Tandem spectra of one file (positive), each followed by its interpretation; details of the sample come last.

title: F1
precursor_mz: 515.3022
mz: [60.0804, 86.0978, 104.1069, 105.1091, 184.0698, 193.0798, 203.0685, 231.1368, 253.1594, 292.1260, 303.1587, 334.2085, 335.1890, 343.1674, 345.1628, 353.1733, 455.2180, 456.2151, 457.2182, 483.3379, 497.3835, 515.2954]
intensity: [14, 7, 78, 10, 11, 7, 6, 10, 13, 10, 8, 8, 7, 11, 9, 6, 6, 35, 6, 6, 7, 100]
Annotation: By mass alone: 104.1069 C5H14NO+, 60.0804 C3H10N+. Commonly read as 104.1069 (choline), though other structures fit.

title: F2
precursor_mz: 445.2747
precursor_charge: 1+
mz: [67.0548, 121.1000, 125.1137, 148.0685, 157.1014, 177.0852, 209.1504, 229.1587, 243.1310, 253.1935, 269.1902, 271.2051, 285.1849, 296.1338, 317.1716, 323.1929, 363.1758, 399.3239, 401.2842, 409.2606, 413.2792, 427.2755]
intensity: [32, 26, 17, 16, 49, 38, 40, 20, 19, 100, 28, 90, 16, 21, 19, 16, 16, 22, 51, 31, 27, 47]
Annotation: Neutral losses: CO2 to 401.2842. By mass alone: 157.1014 C12H13+, 67.0548 C5H7+.

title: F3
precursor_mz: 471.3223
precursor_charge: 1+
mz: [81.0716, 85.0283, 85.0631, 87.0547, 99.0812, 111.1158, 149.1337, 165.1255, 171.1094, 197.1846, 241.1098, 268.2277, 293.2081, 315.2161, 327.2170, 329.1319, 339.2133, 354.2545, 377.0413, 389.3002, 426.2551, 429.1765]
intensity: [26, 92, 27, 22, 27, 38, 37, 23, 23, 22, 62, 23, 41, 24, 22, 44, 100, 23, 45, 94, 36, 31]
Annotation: By mass alone: 111.1158 C8H15+, 99.0812 C6H11O+, 87.0547 C3H7N2O+, 85.0283 C4H5O2+.

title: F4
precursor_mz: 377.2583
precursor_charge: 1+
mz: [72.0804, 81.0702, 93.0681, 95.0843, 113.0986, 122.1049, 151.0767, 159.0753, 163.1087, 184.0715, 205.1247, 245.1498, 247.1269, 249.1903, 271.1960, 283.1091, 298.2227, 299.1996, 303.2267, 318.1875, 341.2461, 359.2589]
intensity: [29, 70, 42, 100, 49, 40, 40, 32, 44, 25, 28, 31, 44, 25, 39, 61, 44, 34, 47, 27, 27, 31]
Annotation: By mass alone: 81.0702 C6H9+, 72.0804 C4H10N+.

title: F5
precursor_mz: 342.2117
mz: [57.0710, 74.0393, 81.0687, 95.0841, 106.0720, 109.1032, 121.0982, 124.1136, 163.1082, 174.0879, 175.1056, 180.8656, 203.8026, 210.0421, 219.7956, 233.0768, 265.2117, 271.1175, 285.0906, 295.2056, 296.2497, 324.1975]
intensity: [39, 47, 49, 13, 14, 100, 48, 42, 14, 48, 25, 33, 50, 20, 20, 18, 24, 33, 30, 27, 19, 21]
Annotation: By mass alone: 57.0710 C4H9+.

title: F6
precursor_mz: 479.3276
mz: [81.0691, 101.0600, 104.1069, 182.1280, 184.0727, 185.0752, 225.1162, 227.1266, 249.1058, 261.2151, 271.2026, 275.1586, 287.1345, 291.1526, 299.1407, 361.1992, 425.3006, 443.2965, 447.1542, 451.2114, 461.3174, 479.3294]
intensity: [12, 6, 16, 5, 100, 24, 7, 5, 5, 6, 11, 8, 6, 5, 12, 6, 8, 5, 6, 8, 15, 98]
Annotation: Neutral losses: H2O to 461.3174. By mass alone: 104.1069 C5H14NO+. Commonly read as 104.1069 (choline), though other structures fit.

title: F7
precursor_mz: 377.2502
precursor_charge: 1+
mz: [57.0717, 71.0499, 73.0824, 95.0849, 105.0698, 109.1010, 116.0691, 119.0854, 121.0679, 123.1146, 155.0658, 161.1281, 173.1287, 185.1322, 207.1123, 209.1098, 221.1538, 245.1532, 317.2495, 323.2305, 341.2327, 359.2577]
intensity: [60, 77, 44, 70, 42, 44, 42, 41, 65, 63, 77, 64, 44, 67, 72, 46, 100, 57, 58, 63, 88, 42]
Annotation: By mass alone: 119.0854 C9H11+, 109.1010 C8H13+, 105.0698 C8H9+, 95.0849 C7H11+, 71.0499 C4H7O+.

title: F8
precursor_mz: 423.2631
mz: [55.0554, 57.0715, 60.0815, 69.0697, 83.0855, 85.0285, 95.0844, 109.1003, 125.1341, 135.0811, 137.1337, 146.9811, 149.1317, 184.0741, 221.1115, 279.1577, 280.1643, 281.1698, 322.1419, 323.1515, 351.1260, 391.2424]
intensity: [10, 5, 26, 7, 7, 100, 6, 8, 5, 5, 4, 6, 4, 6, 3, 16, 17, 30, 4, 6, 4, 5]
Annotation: By mass alone: 85.0285 C4H5O2+, 83.0855 C6H11+, 69.0697 C5H9+, 60.0815 C3H10N+. Commonly read as 85.0285 (the acylcarnitine marker), though other structures fit.

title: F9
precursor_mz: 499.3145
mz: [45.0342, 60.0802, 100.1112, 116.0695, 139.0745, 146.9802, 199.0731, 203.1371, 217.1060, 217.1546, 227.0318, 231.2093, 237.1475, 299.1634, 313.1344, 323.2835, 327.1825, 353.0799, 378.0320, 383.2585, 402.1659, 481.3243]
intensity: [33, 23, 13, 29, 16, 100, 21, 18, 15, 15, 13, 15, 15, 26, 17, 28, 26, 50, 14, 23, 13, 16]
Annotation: Neutral losses: C6H8O6 to 323.2835. By mass alone: 116.0695 C5H10NO2+, 100.1112 C6H14N+, 60.0802 C3H10N+, 45.0342 C2H5O+.

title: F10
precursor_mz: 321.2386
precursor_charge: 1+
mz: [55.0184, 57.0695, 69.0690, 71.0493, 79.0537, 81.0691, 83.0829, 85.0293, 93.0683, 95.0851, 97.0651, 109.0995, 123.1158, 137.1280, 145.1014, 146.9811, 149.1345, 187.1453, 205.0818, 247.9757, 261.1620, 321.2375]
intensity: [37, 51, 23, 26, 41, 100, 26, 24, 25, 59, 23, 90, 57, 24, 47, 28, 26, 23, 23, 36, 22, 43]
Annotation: By mass alone: 145.1014 C11H13+, 95.0851 C7H11+, 85.0293 C4H5O2+, 79.0537 C6H7+, 69.0690 C5H9+, 57.0695 C4H9+, 55.0184 C3H3O+.

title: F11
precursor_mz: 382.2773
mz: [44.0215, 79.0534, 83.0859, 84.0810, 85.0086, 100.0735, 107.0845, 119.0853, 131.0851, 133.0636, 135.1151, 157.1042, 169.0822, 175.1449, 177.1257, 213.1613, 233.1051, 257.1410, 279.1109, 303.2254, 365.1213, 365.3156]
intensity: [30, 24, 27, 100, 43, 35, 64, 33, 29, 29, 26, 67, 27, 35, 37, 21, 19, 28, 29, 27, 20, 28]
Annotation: By mass alone: 131.0851 C10H11+, 119.0853 C9H11+, 84.0810 C5H10N+, 83.0859 C6H11+. Commonly read as 84.0810 (lysine or pipecolate immonium), though other structures fit.

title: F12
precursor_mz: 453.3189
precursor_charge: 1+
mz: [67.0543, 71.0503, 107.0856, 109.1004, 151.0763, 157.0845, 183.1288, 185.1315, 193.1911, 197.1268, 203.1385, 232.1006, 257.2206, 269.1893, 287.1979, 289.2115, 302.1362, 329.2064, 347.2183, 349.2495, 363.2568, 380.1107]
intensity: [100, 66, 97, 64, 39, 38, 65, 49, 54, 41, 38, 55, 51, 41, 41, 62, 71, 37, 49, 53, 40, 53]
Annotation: By mass alone: 151.0763 C9H11O2+, 107.0856 C8H11+, 67.0543 C5H7+.

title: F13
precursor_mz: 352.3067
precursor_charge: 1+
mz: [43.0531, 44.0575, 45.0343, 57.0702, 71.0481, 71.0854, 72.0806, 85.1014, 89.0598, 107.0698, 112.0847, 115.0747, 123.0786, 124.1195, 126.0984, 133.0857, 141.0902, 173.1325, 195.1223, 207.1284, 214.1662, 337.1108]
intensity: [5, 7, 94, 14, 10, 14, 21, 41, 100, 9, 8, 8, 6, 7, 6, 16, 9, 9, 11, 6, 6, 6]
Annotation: Best ion formula, uncertain: C18H42NO5+.
Peak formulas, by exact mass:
43.0531 C3H7+
45.0343 C2H5O+
57.0702 C4H9+
71.0481 C4H7O+
71.0854 C5H11+
85.1014 C6H13+
107.0698 C4H11O3+
115.0747 C6H11O2+
141.0902 C8H13O2+
173.1325 C13H17+ loss of C5H25NO5
195.1223 C8H19O5+ loss of C10H23N

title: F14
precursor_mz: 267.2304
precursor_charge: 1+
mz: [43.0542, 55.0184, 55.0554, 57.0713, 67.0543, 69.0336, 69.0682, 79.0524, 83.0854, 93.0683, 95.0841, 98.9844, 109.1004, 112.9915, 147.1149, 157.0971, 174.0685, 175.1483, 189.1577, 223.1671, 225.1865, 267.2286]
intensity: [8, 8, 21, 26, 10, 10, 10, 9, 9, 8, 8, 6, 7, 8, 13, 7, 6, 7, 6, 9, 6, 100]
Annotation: By mass alone: 83.0854 C6H11+, 67.0543 C5H7+, 55.0184 C3H3O+, 43.0542 C3H7+.

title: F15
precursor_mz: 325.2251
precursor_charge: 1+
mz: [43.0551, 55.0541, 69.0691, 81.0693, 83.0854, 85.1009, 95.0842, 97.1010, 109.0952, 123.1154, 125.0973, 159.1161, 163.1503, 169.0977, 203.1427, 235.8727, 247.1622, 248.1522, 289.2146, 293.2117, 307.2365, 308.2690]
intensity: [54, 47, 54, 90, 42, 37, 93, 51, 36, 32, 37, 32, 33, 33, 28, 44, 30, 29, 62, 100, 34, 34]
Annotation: By mass alone: 159.1161 C12H15+, 97.1010 C7H13+, 85.1009 C6H13+, 83.0854 C6H11+, 81.0693 C6H9+, 69.0691 C5H9+, 55.0541 C4H7+, 43.0551 C3H7+.

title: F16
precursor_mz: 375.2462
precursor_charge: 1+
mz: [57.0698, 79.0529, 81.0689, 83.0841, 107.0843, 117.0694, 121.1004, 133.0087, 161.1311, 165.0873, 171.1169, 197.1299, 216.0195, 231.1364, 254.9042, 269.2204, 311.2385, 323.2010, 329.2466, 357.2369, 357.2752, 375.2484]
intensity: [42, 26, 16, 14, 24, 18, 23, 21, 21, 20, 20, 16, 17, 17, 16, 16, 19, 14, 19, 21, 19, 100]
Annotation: Best ion formula, uncertain: C22H35N2OS+.

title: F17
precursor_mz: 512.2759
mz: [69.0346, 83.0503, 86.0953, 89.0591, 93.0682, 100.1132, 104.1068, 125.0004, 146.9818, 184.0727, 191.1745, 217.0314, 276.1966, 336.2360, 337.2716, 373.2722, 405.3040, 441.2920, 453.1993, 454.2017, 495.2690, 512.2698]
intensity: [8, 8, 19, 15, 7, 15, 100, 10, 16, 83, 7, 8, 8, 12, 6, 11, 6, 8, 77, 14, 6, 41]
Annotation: Best ion formula, uncertain: C24H44NNaO7P+.
Peak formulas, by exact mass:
69.0346 C4H5O+
86.0953 C5H12N+
100.1132 C6H14N+
104.1068 C5H14NO+
146.9818 C2H5NaO4P+
276.1966 C17H26NO2+
373.2722 C22H38NaO3+ loss of C2H6NO4P
453.1993 C21H35NaO7P+ loss of C3H9N
512.2698 C24H44NNaO7P+ (precursor)

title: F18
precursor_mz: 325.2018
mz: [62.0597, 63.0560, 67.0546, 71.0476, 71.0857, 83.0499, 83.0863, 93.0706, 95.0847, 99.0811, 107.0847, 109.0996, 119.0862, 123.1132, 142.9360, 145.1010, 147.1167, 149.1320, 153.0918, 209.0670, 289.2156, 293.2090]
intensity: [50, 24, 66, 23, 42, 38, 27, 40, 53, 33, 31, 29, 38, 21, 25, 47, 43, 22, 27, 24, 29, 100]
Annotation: Best ion formula, uncertain: C18H29O5+.
Peak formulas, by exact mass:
67.0546 C5H7+
71.0857 C5H11+
83.0499 C5H7O+
83.0863 C6H11+
93.0706 C7H9+
95.0847 C7H11+
99.0811 C6H11O+
107.0847 C8H11+
119.0862 C9H11+
145.1010 C11H13+ loss of C7H16O5
147.1167 C11H15+ loss of C7H14O5
149.1320 C11H17+ loss of C7H12O5
153.0918 C9H13O2+ loss of C9H16O3

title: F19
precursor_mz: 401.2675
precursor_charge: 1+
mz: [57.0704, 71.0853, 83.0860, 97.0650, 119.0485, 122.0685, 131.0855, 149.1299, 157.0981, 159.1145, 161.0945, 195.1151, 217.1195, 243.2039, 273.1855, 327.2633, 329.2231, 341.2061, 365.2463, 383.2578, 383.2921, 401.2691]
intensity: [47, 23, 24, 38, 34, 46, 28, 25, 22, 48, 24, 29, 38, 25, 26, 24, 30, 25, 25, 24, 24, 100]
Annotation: Best ion formula, uncertain: C25H37O4+.

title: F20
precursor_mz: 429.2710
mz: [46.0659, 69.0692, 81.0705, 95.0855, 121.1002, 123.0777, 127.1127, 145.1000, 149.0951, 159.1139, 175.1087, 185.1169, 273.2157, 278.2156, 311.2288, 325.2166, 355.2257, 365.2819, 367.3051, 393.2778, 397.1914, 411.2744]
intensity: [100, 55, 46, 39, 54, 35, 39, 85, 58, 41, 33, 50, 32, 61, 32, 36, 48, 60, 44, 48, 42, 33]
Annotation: Best ion formula, uncertain: C20H37N4O6+. The call may need more than this one scan.
Peak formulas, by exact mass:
46.0659 C2H8N+
69.0692 C5H9+
81.0705 C6H9+
95.0855 C7H11+
121.1002 C9H13+
127.1127 C8H15O+
145.1000 C11H13+
149.0951 C10H13O+
175.1087 C7H15N2O3+
185.1169 C10H17O3+
273.2157 C14H29N2O3+ loss of C6H8N2O3
311.2288 C12H31N4O5+ loss of C8H6O

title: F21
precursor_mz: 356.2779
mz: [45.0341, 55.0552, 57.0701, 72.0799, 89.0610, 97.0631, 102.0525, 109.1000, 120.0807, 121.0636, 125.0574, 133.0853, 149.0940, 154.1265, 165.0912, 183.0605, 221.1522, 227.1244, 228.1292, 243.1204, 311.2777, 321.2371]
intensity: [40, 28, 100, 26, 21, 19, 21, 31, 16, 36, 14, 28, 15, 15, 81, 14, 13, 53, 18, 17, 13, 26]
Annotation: Best ion formula, uncertain: C20H38NO4+.
Peak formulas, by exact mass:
45.0341 C2H5O+
55.0552 C4H7+
57.0701 C4H9+
72.0799 C4H10N+
109.1000 C8H13+
120.0807 C8H10N+
121.0636 C8H9O+
165.0912 C10H13O2+ loss of C10H25NO2

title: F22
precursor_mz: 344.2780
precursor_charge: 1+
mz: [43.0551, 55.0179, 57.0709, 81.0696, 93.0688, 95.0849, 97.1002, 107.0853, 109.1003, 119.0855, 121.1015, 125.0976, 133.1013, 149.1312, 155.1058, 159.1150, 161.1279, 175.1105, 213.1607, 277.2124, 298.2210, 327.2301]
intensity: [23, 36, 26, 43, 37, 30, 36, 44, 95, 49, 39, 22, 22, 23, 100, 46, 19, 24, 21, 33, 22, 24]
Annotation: By mass alone: 133.1013 C10H13+, 121.1015 C9H13+, 119.0855 C9H11+, 107.0853 C8H11+, 97.1002 C7H13+, 95.0849 C7H11+, 81.0696 C6H9+, 57.0709 C4H9+, 55.0179 C3H3O+, 43.0551 C3H7+. Candidate ion formulas, none certain: C19H38NO4+, score 0.41.

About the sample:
Organism or sample type: Homo sapiens
Instrument: 6545 Q-TOF LC/MS
Project: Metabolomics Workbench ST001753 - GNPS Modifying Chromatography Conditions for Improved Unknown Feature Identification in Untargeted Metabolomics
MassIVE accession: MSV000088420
